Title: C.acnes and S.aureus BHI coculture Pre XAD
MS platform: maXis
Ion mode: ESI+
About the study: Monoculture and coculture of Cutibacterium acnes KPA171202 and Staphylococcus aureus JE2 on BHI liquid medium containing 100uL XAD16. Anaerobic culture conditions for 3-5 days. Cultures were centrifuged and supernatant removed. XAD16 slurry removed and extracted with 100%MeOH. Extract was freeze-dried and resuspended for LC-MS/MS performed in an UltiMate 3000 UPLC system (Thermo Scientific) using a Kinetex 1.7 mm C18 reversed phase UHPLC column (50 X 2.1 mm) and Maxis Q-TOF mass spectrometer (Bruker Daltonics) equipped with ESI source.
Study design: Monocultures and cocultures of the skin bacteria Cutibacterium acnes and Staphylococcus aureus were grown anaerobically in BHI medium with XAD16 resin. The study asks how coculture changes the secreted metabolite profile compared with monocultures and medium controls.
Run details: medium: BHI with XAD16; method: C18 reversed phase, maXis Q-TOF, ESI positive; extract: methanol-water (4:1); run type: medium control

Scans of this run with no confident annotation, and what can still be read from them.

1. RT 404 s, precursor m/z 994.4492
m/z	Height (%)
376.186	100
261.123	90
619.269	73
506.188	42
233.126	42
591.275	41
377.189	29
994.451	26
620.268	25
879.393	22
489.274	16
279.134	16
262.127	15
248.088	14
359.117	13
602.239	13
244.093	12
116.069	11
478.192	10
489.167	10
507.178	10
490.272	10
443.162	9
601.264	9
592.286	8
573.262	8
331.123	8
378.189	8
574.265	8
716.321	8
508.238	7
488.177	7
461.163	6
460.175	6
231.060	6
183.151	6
Ion formula probably C47H64N9O15+. Confidence 0.61.
Assigned peaks: 994.451 = C47H64N9O15+ precursor | 261.123 = C14H17N2O3+ | 248.088 = C8H14N3O6+ | 244.093 = C9H14N3O5+ | 233.126 = C9H13N8+

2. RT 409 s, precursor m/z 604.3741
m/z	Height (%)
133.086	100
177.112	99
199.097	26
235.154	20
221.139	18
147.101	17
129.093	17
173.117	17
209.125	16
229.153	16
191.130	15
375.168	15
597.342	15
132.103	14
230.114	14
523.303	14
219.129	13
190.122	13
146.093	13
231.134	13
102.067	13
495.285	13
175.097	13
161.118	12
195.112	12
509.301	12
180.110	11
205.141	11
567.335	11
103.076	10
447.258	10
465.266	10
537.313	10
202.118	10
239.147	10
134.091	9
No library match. Formula: undetermined. Small ions: 161.118 C8H17O3+, 132.103 C6H14NO2+, 103.076 C5H11O2+.

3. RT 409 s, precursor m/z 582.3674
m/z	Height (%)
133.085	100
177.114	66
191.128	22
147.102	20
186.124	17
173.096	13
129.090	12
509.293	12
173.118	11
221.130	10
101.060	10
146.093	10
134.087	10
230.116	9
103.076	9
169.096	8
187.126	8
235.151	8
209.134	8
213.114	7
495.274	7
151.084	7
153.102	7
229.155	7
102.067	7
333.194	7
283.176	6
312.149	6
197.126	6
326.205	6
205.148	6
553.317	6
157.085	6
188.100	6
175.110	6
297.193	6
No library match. Formula: undetermined. Small ions: 173.118 C9H17O3+, 147.102 C7H15O3+, 103.076 C5H11O2+, 101.060 C5H9O2+.

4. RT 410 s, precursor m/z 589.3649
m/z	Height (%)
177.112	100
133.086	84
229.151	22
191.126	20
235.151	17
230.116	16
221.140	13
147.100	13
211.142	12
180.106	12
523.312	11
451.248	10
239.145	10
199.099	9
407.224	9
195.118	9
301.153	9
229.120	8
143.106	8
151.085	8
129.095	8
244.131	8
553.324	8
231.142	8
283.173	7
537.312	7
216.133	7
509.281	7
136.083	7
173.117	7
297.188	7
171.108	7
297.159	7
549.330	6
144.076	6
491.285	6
Tentatively [N-]=[N+]=NCCOCCOCCOCCOCCOCCOCCOCCOCCOCCOCCOCCO (C24H49N3O12, [M+NH4]+). A better scan would help confirm this. Confidence 0.65.
Structure candidates for C24H49N3O12 [M+NH4]+, most likely first: [N-]=[N+]=NCCOCCOCCOCCOCCOCCOCCOCCOCCOCCOCCOCCO (0.65) | other (0.35)
Assigned peaks: 537.312 = C23H45N4O10+ | 509.281 = C21H41N4O10+ | 301.153 = C17H21N2O3+ | 297.159 = C18H21N2O2+ | 221.140 = C11H17N4O+ | 216.133 = C9H18N3O3+ | 177.112 = C8H17O4+ | 173.117 = C9H17O3+ | 144.076 = C5H10N3O2+ | 133.086 = C6H13O3+

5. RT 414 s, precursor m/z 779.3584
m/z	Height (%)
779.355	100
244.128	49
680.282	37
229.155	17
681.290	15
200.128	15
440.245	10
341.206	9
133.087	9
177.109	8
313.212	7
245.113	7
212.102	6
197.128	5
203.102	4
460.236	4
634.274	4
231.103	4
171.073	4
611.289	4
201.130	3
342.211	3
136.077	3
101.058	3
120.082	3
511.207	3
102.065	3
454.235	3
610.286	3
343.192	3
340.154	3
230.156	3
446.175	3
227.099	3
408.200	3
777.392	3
Ion formula probably C37H52N6NaO11+. This ion alone may not settle the call. Confidence 0.73.
Assigned peaks: 779.355 = C37H52N6NaO11+ precursor | 227.099 = C5H15N4O6+ | 200.128 = C10H18NO3+ | 197.128 = C10H17N2O2+ | 136.077 = C8H10NO+

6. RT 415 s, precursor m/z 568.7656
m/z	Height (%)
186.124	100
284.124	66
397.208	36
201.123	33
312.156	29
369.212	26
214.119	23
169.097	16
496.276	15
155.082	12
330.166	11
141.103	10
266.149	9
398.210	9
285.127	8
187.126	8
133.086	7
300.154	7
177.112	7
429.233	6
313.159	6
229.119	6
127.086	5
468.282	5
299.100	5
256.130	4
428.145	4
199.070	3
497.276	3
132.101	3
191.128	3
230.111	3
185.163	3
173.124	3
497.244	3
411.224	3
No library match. Formula: undetermined. Small ions: 169.097 C8H13N2O2+, 155.082 C7H11N2O2+, 141.103 C7H13N2O+, 133.086 C6H13O3+.

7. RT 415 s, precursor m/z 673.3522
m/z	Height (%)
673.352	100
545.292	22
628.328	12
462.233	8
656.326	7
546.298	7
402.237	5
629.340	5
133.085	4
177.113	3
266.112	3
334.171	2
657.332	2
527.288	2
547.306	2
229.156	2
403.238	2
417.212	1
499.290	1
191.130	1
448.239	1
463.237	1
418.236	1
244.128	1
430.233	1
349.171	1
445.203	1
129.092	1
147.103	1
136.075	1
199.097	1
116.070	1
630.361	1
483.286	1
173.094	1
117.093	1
C31H50N6NaO9+; most likely C31H50N6O9 as [M+Na]+. No structure assigned. Confidence 0.76.
Assigned peaks: 673.352 = C31H50N6NaO9+ precursor | 656.326 = C31H47N5NaO9+ | 629.340 = C30H48N5NaO8+• | 527.288 = C28H39N4O6+ | 229.156 = C14H22NaO+ | 191.130 = C10H15N4+ | 136.075 = C8H10NO+ | 129.092 = C7H13O2+

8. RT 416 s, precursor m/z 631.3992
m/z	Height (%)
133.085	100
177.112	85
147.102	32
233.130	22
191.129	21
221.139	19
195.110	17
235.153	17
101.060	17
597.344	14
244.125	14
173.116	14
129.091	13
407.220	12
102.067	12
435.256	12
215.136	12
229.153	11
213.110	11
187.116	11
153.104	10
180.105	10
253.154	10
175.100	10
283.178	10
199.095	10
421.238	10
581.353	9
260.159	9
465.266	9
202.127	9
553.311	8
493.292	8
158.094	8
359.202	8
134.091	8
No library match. Formula: undetermined. Small ions: 147.102 C7H15O3+, 129.091 C7H13O2+, 101.060 C5H9O2+.

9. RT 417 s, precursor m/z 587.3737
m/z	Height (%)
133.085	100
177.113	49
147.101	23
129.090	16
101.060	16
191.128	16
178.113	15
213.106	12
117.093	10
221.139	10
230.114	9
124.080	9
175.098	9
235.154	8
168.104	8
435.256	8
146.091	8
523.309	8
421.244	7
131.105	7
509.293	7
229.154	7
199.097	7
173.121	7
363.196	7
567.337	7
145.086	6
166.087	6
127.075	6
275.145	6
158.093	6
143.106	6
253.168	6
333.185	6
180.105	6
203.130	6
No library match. Formula: undetermined. Small ions: 166.087 C9H12NO2+, 145.086 C7H13O3+, 101.060 C5H9O2+.

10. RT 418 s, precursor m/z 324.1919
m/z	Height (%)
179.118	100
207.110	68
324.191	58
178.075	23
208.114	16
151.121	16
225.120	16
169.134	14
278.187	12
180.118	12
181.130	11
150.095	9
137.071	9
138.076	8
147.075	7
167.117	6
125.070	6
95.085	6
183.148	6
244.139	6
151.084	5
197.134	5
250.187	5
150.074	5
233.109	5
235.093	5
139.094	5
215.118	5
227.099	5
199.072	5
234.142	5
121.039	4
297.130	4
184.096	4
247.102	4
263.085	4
C16H26N3O4+; most likely C16H25N3O4 as [M+H]+. No structure assigned. Class: Carboxylic acids and derivatives. A better scan would help confirm this. Confidence 0.83.
Assigned peaks: 324.191 = C16H26N3O4+ precursor | 278.187 = C15H24N3O2+ | 215.118 = C13H15N2O+ | 199.072 = C8H11N2O4+ | 179.118 = C10H15N2O+ | 178.075 = C9H10N2O2+• | 169.134 = C9H17N2O+ | 147.075 = C5H11N2O3+ | 138.076 = C4H12NO4+ | 137.071 = C7H9N2O+ | 125.070 = C6H9N2O+ | 121.039 = C6H5N2O+ | 95.085 = C7H11+

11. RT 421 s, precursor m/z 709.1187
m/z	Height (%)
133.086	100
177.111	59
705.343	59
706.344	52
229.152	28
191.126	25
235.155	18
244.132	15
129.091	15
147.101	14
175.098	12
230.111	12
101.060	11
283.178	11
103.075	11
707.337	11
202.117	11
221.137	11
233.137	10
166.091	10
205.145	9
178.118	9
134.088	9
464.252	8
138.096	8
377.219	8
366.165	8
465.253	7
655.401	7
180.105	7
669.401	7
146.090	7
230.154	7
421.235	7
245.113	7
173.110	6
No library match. Formula: undetermined. Small ions: 133.086 C6H13O3+, 129.091 C7H13O2+, 101.060 C5H9O2+. Often a marker: 133.086 (polyethylene glycol unit); isomers are possible.

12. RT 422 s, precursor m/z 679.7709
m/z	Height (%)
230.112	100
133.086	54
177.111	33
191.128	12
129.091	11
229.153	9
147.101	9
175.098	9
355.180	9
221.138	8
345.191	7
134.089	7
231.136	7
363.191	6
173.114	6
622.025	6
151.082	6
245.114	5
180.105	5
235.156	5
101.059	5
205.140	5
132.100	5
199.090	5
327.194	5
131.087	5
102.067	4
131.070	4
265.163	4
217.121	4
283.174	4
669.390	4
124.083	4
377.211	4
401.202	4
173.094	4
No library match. Formula: undetermined. Small ions: 133.086 C6H13O3+, 129.091 C7H13O2+. Often a marker: 133.086 (polyethylene glycol unit); isomers are possible.

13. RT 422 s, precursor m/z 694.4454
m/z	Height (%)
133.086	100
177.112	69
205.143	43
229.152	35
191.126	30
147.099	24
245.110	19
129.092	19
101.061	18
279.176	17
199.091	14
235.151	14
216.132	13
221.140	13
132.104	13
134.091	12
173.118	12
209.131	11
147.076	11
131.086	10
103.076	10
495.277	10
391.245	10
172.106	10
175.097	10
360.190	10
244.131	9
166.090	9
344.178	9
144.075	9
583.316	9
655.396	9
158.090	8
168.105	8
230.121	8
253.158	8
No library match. Formula: undetermined. Small ions: 147.076 C5H11N2O3+, 131.086 C10H11+, 129.092 C7H13O2+.

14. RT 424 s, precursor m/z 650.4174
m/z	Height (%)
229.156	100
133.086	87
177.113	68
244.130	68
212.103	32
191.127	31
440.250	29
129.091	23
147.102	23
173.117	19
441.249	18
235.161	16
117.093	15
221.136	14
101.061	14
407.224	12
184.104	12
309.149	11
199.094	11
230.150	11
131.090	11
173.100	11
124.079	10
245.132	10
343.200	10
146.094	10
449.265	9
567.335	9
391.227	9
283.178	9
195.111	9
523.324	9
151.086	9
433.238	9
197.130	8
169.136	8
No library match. Formula: undetermined. Small ions: 173.117 C9H17O3+, 147.102 C7H15O3+, 133.086 C6H13O3+, 129.091 C7H13O2+. Often a marker: 133.086 (polyethylene glycol unit); isomers are possible.

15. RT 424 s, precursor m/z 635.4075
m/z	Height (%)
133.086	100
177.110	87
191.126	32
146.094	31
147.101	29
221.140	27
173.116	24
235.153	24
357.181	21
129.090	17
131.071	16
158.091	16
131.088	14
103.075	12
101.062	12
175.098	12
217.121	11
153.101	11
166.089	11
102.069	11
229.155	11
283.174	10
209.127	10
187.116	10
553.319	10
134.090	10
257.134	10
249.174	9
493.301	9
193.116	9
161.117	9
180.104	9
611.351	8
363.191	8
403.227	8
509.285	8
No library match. Formula: undetermined. Small ions: 133.086 C6H13O3+, 131.071 C6H11O3+. Often a marker: 133.086 (polyethylene glycol unit); isomers are possible.

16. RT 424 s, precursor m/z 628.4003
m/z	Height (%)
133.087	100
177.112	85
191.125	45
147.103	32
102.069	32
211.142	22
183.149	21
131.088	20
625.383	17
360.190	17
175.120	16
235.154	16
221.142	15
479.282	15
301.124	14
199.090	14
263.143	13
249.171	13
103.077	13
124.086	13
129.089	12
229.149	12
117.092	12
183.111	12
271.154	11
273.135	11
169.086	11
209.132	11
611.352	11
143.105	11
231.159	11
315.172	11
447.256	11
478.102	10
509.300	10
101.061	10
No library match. Formula: undetermined. Small ions: 133.087 C6H13O3+, 117.092 C6H13O2+. Often a marker: 133.087 (polyethylene glycol unit); isomers are possible.
